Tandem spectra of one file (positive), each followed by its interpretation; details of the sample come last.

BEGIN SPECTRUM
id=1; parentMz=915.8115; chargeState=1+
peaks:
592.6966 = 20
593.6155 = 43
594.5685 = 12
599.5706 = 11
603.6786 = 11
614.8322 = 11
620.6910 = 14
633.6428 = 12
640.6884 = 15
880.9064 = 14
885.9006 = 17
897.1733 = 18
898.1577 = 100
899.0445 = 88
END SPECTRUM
Tentative composition C57H107N2O6+. This ion alone may not settle the call. It comes off at 1667 s.

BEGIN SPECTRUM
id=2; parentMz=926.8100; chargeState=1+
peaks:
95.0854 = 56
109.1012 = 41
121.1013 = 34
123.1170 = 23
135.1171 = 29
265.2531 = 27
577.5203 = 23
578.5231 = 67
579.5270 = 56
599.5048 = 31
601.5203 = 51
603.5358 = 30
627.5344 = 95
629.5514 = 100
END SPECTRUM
Tentative composition C59H108NO6+. It comes off at 1668 s.
Fragment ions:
  m/z 95.0854 C7H11+
  m/z 109.1012 C8H13+
  m/z 121.1013 C9H13+
  m/z 123.1170 C9H15+
  m/z 135.1171 C10H15+
  m/z 265.2531 C18H33O+
  m/z 577.5203 C37H69O4+
  m/z 599.5048 C39H67O4+
  m/z 601.5203 C39H69O4+
  m/z 603.5358 C39H71O4+
  m/z 627.5344 C41H71O4+
  m/z 629.5514 C41H73O4+

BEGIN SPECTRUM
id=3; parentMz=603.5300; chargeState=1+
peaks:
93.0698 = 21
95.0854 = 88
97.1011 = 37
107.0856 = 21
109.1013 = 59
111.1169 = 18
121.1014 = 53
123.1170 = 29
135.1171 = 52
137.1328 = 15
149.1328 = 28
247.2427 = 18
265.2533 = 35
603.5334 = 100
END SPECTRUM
Tentative formulas, best first: C34H71N2O6+ (score 0.71, explains 87%). Under C34H71N2O6+: fragment formulas: 265.2533 C18H33O+, 247.2427 C18H31+, 149.1328 C11H17+, 137.1328 C10H17+, 135.1171 C10H15+, 123.1170 C9H15+, 121.1014 C9H13+, 111.1169 C8H15+, 109.1013 C8H13+, 107.0856 C8H11+, 97.1011 C7H13+, 95.0854 C7H11+, 93.0698 C7H9+. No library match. It comes off at 1669 s.

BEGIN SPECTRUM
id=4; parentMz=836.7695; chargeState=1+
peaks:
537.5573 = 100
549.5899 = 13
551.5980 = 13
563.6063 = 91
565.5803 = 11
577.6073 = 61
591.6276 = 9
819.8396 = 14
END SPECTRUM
Tentative composition C52H102NO6+. A better scan would help confirm this. It comes off at 1677 s.

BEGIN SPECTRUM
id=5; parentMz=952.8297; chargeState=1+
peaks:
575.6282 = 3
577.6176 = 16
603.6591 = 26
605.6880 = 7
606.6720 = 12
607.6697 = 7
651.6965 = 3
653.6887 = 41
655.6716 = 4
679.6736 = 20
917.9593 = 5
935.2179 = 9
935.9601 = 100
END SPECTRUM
Ion formula C61H110NO6+; adduct and structure open. A better scan would help confirm this. It comes off at 1679 s.

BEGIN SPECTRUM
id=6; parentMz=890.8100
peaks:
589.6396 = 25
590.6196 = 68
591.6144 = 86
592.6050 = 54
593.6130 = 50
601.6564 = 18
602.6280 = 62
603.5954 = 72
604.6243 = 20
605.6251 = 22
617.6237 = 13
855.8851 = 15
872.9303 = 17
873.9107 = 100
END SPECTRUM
Tentative composition C56H106NO6+. What was isolated is the M+2 isotope of that ion. It comes off at 1681 s.

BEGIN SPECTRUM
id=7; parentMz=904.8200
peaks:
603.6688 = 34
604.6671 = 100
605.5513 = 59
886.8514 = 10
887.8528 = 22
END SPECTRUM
Tentative composition C57H108NO6+. What was isolated is the M+2 isotope of that ion. It comes off at 1691 s.

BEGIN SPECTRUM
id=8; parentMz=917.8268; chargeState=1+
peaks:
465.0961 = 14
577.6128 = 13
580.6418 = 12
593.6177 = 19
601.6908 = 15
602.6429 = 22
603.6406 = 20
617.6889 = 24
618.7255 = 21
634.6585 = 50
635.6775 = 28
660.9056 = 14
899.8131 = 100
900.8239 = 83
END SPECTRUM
Tentative composition C57H109N2O6+. A better scan would help confirm this. It comes off at 1693 s.

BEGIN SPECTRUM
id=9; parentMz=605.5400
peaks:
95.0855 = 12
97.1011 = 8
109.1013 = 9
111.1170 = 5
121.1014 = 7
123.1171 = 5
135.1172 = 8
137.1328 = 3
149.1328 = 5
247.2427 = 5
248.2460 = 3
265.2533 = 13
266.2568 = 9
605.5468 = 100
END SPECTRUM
By mass alone: 149.1328 C11H17+, 137.1328 C10H17+, 135.1172 C10H15+, 123.1171 C9H15+, 121.1014 C9H13+, 111.1170 C8H15+, 109.1013 C8H13+, 97.1011 C7H13+, 95.0855 C7H11+. Tentative formulas, best first: C41H69N2O+ (score 0.20, explains 72%). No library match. It comes off at 1696 s.

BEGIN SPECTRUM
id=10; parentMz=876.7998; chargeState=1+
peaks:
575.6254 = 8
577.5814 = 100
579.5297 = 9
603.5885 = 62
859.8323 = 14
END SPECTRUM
Ion formula C55H106NO6+; adduct and structure open. Class: Glycerolipids. A better scan would help confirm this. Confidence 0.98. It comes off at 1697 s.

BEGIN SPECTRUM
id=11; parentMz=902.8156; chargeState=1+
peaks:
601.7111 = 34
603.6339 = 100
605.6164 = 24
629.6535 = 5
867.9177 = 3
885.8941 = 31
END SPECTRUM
Tentative composition C57H108NO6+. Confidence 0.77. It comes off at 1697 s.

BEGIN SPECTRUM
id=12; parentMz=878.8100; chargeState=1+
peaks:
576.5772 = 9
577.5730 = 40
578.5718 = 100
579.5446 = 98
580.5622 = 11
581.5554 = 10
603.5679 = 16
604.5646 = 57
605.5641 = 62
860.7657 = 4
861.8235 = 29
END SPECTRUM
Tentative composition C55H106NO6+. What was isolated is the M+2 isotope of that ion. It comes off at 1698 s.

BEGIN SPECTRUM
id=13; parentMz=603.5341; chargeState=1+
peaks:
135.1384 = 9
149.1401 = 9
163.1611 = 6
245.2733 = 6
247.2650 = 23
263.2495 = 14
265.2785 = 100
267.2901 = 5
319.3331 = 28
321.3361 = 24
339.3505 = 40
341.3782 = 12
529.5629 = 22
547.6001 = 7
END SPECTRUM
Tentative composition C39H71O4+. A better scan would help confirm this. It comes off at 1699 s.

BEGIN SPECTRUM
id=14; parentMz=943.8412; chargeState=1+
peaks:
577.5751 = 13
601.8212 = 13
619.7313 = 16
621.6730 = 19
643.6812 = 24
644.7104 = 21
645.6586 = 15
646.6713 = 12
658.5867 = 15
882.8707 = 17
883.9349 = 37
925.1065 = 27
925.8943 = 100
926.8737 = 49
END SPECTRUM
Tentative composition C59H111N2O6+. This ion alone may not settle the call. It comes off at 1700 s.

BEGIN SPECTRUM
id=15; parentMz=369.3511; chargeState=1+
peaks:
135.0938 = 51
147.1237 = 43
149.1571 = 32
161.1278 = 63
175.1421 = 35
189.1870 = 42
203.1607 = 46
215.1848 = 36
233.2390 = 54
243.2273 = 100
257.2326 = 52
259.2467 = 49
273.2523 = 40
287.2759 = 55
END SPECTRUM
Tentative composition C27H45+. A better scan would help confirm this. Some main peaks are unassigned, so the spectrum may be mixed. It comes off at 1701 s.

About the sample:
Organism or sample type: Homo sapiens
Mass spectrometer: LTQ Velos ETD
Method: LC-MS/MS lipidomics, positive mode
Material: blood plasma
Data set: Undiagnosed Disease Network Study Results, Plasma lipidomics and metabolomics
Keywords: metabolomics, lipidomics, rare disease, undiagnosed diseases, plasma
